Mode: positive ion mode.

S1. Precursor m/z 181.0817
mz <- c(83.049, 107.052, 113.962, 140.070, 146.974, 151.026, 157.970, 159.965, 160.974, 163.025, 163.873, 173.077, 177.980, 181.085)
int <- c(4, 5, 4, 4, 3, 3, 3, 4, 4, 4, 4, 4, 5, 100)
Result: Ion formula probably C8H14NaO3+. This ion alone may not settle the call. It comes off at 1.7 min.

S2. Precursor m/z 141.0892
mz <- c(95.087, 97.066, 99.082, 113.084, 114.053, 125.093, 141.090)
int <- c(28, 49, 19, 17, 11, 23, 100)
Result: Ion formula C8H13O2+; adduct and structure open. A better scan would help confirm this. (p = 0.93). It comes off at 1.7 min.
Candidates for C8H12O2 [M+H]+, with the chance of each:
- 0.06 2-(4-methyl-2-oxocyclopentyl)acetaldehyde, CC1CC(=O)C(CC=O)C1
- 0.04 2-(3-methylideneoxan-2-yl)acetaldehyde, C=C1CCCOC1CC=O
- 0.04 cyclohexen-1-yl acetate, CC(=O)OC1=CCCCC1
- 0.03 5-oxooct-6-enal, CC=CC(=O)CCCC=O
- 0.83 none of these
Peak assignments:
- 141.090 C8H13O2+ (precursor)
- 99.082 C6H11O+
- 97.066 C6H9O+
- 95.087 C7H11+

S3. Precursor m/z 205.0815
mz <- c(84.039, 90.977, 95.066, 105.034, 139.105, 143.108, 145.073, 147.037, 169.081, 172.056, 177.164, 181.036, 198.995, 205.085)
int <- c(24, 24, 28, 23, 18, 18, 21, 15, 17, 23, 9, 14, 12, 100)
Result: Ion formula C10H14NaO3+; adduct and structure open. This ion alone may not settle the call. Some main peaks are unassigned, so the spectrum may be mixed. It comes off at 1.8 min.

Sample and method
Acquired on: maXis
Method: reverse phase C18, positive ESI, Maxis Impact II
Run type: blank
Study: Lululemon clothes study
